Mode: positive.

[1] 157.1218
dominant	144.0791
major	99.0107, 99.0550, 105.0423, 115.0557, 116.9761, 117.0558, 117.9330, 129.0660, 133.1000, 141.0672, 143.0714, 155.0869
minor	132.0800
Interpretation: Best ion formula, uncertain: C9H17O2+. Much of the strong signal is not assigned to this ion. It comes off at 591 s.

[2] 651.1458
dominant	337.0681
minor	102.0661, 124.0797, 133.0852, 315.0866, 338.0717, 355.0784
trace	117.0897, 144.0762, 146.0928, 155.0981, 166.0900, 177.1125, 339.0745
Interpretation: Best ion formula, uncertain: C34H28NaO12+. It comes off at 540 s.
Peak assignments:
133.0852 = C6H13O3+

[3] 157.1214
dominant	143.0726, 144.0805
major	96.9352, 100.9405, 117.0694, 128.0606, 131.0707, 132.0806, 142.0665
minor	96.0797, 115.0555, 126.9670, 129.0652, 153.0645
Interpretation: Best ion formula, uncertain: C9H17O2+. Much of the strong signal is not assigned to this ion. It comes off at 569 s.

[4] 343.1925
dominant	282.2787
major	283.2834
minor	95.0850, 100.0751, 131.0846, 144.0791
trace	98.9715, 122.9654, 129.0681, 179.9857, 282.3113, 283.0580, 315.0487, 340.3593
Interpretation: Best ion formula, uncertain: C15H27N4O5+. This spectrum alone may not be enough to confirm it. Much of the strong signal is not assigned to this ion. It comes off at 563 s.

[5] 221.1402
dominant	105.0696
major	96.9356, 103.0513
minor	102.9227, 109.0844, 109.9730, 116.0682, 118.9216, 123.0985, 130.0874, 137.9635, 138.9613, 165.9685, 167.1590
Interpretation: No confident formula. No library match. It comes off at 706 s.

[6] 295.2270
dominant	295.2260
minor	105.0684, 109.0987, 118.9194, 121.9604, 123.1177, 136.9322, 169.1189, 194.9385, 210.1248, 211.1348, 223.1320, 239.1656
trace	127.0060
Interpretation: Mass differences fit C4H8 to 239.1656. Low-mass fragments fit 123.1177 C9H15+. No confident formula. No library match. It comes off at 662 s.

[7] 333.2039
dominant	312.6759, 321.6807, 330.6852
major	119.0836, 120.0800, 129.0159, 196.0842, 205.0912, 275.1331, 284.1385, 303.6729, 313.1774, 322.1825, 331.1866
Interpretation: No confident formula. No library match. It comes off at 611 s.

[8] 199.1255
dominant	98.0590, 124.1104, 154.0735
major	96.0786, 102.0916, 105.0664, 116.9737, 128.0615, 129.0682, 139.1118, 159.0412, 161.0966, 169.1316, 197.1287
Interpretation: No confident formula. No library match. It comes off at 589 s.

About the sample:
Source: Photorhabdus or Xenorhabdus
Acquired on: impact
Preparation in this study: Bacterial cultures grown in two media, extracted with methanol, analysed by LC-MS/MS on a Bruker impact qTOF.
Extract: methanol
Material: bacterial culture extract
Method: Bruker impact qTOF LC-MS/MS
Data set: PhotoXeno Thai screen
